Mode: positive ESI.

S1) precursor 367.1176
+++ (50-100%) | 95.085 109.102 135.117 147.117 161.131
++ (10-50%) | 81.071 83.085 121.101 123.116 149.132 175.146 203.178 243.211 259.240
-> By mass alone: 149.132 C11H17+, 147.117 C11H15+, 135.117 C10H15+, 123.116 C9H15+, 121.101 C9H13+, 109.102 C8H13+, 95.085 C7H11+, 83.085 C6H11+, 81.071 C6H9+. Retention time: 20.5 min.

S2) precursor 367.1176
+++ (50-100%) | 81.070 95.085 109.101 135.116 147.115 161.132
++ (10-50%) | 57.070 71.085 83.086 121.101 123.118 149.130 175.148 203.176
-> By mass alone: 161.132 C12H17+, 135.116 C10H15+, 121.101 C9H13+, 109.101 C8H13+, 95.085 C7H11+, 83.086 C6H11+, 81.070 C6H9+, 71.085 C5H11+, 57.070 C4H9+. Retention time: 19.6 min.

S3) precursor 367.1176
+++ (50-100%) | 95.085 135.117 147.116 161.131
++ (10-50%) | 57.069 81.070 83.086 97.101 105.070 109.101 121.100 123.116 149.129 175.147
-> By mass alone: 161.131 C12H17+, 147.116 C11H15+, 135.117 C10H15+, 109.101 C8H13+, 105.070 C8H9+, 97.101 C7H13+, 95.085 C7H11+, 83.086 C6H11+, 81.070 C6H9+, 57.069 C4H9+. Retention time: 19.9 min.

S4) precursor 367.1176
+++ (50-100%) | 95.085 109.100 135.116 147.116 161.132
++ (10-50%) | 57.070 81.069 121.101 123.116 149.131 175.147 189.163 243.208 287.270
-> Candidate ion formulas, none certain: C21H19O6+, score 0.71. Assuming C21H19O6+: fragment formulas: 121.101 C9H13+, 95.085 C7H11+, 81.069 C6H9+, 57.070 C4H9+. Retention time: 20.7 min.

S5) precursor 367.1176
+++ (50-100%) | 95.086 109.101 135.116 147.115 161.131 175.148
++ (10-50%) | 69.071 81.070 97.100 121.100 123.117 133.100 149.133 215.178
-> By mass alone: 161.131 C12H17+, 135.116 C10H15+, 123.117 C9H15+, 109.101 C8H13+, 97.100 C7H13+, 95.086 C7H11+, 81.070 C6H9+. Retention time: 20.3 min.

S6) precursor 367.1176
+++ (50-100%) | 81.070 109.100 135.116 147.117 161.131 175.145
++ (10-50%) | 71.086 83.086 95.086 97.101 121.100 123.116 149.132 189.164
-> By mass alone: 161.131 C12H17+, 149.132 C11H17+, 147.117 C11H15+, 135.116 C10H15+, 123.116 C9H15+, 109.100 C8H13+, 97.101 C7H13+, 95.086 C7H11+, 83.086 C6H11+, 81.070 C6H9+, 71.086 C5H11+. Candidate ion formulas, none certain: C22H23OS2+, score 0.11. Retention time: 20.4 min.

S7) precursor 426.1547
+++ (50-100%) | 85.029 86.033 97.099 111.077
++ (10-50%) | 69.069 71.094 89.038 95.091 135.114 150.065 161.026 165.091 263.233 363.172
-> By mass alone: 165.091 C10H13O2+, 89.038 C7H5+, 69.069 C5H9+. Retention time: 20.5 min.

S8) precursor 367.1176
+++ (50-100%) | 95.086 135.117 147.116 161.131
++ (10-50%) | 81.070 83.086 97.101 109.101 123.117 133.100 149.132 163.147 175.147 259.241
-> Candidate ion formulas, none certain: C21H19O6+, score 0.68. The first would be C21H18O6 as [M+H]+. Assuming C21H19O6+: fragments: 133.100 C10H13+, 95.086 C7H11+, 81.070 C6H9+. Retention time: 19.7 min.

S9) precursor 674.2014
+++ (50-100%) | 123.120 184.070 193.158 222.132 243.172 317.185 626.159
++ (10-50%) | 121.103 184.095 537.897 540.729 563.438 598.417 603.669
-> No annotation. Retention time: 20.4 min.

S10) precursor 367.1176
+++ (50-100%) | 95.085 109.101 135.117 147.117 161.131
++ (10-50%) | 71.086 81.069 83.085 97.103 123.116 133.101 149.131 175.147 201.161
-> By mass alone: 135.117 C10H15+, 133.101 C10H13+, 123.116 C9H15+, 109.101 C8H13+, 95.085 C7H11+, 83.085 C6H11+, 81.069 C6H9+, 71.086 C5H11+. Retention time: 19.8 min.

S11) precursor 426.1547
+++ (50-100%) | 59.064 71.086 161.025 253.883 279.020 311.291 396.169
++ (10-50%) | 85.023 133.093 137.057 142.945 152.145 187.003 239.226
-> By mass alone: 71.086 C5H11+. Retention time: 20.0 min.

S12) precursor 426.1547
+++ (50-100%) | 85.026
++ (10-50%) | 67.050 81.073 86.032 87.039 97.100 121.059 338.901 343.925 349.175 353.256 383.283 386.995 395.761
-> By mass alone: 97.100 C7H13+. Retention time: 20.2 min.

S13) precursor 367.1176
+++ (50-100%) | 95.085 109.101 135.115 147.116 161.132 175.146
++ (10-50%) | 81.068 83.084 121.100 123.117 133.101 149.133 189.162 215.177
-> By mass alone: 161.132 C12H17+, 149.133 C11H17+, 147.116 C11H15+, 133.101 C10H13+, 123.117 C9H15+, 109.101 C8H13+, 95.085 C7H11+. Retention time: 19.9 min.

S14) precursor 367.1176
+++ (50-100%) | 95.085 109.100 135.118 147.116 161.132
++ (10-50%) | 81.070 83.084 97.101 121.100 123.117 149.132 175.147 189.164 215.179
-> By mass alone: 161.132 C12H17+, 149.132 C11H17+, 147.116 C11H15+, 123.117 C9H15+, 109.100 C8H13+, 97.101 C7H13+, 95.085 C7H11+, 83.084 C6H11+, 81.070 C6H9+. Retention time: 20.2 min.

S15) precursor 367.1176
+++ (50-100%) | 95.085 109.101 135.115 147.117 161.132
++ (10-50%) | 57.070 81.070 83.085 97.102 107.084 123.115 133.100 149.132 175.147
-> Candidate ion formulas, none certain: C21H19O6+, score 0.65. Assuming C21H19O6+: fragments: 133.100 C10H13+, 95.085 C7H11+, 83.085 C6H11+, 81.070 C6H9+, 57.070 C4H9+. Retention time: 20.0 min.

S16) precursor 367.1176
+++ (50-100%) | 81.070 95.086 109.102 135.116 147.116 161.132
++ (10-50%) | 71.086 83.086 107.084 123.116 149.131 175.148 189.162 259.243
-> Candidate ion formulas, none certain: C21H19O6+, score 0.58. Assuming C21H19O6+: main product ions: 107.084 C8H11+, 95.086 C7H11+, 81.070 C6H9+, 71.086 C5H11+. Retention time: 20.4 min.

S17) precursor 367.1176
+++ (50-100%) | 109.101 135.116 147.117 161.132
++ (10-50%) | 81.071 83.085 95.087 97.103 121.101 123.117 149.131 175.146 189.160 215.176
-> Candidate ion formulas, none certain: C21H19O6+, score 0.53. Assuming C21H19O6+: fragment formulas: 121.101 C9H13+, 83.085 C6H11+, 81.071 C6H9+. Retention time: 20.7 min.

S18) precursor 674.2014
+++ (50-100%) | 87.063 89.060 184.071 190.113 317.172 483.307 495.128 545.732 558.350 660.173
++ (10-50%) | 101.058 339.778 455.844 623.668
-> By mass alone: 89.060 C4H9O2+. Often a marker: 89.060 (polyethylene glycol unit); isomers are possible. Retention time: 20.2 min.

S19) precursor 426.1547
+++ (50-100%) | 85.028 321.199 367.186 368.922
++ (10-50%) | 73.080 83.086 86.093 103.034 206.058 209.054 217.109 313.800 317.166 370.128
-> Ion formula probably C23H24NO7+. Some main peaks are unassigned, so the spectrum may be mixed. Retention time: 20.5 min.

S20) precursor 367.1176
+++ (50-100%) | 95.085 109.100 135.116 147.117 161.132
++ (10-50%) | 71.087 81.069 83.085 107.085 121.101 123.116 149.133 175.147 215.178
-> Candidate ion formulas, none certain: C21H19O6+, score 0.74. Assuming C21H19O6+: fragment formulas: 121.101 C9H13+, 107.085 C8H11+, 95.085 C7H11+, 83.085 C6H11+, 81.069 C6H9+. Retention time: 20.6 min.

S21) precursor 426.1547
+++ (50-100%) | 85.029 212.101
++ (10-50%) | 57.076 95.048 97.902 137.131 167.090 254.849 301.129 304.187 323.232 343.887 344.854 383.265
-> By mass alone: 85.029 C4H5O2+. Retention time: 20.4 min.

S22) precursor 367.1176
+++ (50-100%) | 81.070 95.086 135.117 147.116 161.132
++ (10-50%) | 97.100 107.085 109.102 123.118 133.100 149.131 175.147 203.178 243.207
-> Candidate ion formulas, none certain: C21H19O6+, score 0.66. The first would be C21H18O6 as [M+H]+. Assuming C21H19O6+: fragments: 133.100 C10H13+, 107.085 C8H11+, 95.086 C7H11+, 81.070 C6H9+. Retention time: 20.2 min.

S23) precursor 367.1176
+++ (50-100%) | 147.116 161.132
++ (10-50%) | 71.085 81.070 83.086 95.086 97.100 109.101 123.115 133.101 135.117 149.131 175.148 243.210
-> By mass alone: 161.132 C12H17+, 147.116 C11H15+, 135.117 C10H15+, 133.101 C10H13+, 109.101 C8H13+, 95.086 C7H11+, 83.086 C6H11+, 81.070 C6H9+, 71.085 C5H11+. Candidate ion formulas, none certain: C21H19O6+, score 0.44. Retention time: 20.3 min.

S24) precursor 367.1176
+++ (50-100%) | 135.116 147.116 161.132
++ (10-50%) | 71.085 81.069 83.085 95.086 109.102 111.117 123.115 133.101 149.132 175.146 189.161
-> By mass alone: 161.132 C12H17+, 149.132 C11H17+, 147.116 C11H15+, 135.116 C10H15+, 133.101 C10H13+, 111.117 C8H15+, 109.102 C8H13+, 95.086 C7H11+, 83.085 C6H11+, 81.069 C6H9+, 71.085 C5H11+. Retention time: 20.6 min.

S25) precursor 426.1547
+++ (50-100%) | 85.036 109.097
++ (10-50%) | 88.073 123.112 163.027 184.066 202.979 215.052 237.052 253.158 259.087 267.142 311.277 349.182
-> No confident match or formula. Retention time: 20.8 min.

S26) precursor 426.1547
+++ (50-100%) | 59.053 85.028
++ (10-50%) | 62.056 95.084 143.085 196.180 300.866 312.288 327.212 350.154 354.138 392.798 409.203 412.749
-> By mass alone: 143.085 C11H11+, 85.028 C4H5O2+. Retention time: 20.1 min.

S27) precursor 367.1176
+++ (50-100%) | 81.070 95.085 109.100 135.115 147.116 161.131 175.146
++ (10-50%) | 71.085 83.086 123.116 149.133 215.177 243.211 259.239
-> By mass alone: 149.133 C11H17+, 123.116 C9H15+, 109.100 C8H13+, 95.085 C7H11+, 81.070 C6H9+, 71.085 C5H11+. Retention time: 19.6 min.

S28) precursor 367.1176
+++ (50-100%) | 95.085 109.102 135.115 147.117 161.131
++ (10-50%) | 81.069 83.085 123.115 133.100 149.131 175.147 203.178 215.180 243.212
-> By mass alone: 149.131 C11H17+, 147.117 C11H15+, 109.102 C8H13+, 95.085 C7H11+, 83.085 C6H11+, 81.069 C6H9+. Retention time: 20.0 min.

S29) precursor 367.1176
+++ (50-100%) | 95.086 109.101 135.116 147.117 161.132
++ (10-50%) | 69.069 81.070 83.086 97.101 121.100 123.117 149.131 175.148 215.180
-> Candidate ion formulas, none certain: C21H19O6+, score 0.70. Assuming C21H19O6+: peaks explained: 121.100 C9H13+, 95.086 C7H11+, 83.086 C6H11+, 81.070 C6H9+, 69.069 C5H9+. Retention time: 19.7 min.

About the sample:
Organism: Homo sapiens
Mass spectrometer: 6520 Quadrupole Time-of-Flight LC/MS
Preparation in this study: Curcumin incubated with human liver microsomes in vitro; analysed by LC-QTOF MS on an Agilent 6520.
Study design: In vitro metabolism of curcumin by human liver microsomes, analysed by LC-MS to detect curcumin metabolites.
Treatment: curcumin
Setting: in vitro incubation
Material: human liver microsomes
Dataset: curcumin metabolite by human liver microsomes in vitro
